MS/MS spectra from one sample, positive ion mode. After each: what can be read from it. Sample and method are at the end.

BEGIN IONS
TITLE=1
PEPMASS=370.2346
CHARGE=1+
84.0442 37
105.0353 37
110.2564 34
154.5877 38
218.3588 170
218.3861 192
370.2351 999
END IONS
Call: Composition C21H33NNaO3+; not identified further. This ion alone may not settle the call. Retention time: 315 s.

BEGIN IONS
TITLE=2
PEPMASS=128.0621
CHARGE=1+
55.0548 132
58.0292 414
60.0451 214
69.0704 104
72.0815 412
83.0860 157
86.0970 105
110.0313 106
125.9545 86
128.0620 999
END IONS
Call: Unassigned. Retention time: 311 s.

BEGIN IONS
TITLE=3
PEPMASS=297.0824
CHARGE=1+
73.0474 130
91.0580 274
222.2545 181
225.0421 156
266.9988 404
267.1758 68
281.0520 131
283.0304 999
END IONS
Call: Reads as iron adduct ion (FeC10H25O4S+). Estimated probability 0.68. Retention time: 350 s.

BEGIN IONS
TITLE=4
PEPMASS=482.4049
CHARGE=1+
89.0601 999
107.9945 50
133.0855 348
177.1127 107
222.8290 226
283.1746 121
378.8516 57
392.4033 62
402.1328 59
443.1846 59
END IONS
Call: Likely formula C25H52O7 ([M+NH4]+, ion C25H56NO7+). Estimated probability 0.90. Retention time: 360 s.
Ranked candidates for C25H52O7 [M+NH4]+: CCCCCCCCCCCCCOCCOCCOCCOCCOCCOCCO: 28%; CCCCCCCCCCCC(C)OCCOCCOCCOCCOCCOCCO (in silico): 6%; none of these: 66%

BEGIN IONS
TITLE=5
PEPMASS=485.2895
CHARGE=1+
91.0547 198 C7H7+ benzyl/tropylium
105.0699 40
127.1511 32
133.1013 999 C10H13+
303.3261 56
311.8877 42
END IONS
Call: Likely CCCc1ccc(C2OC(C(O)CO)C3OC(c4ccc(CCC)cc4)OC(CCC)C3O2)cc1 (C29H40O6, [M+H]+). Estimated probability 0.86. Retention time: 362 s.
Ranked candidates for C29H40O6 [M+H]+: CCCc1ccc(C2OC(C(O)CO)C3OC(c4ccc(CCC)cc4)OC(CCC)C3O2)cc1: 86%; none of these: 14%

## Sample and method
Listed for the study as a whole: Botrytis cinerea, Bacillus subtilis
Instrument: Q Exactive HF
Method: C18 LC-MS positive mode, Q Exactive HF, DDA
Study: Botrytis-Bacillus - Interaction
Keywords: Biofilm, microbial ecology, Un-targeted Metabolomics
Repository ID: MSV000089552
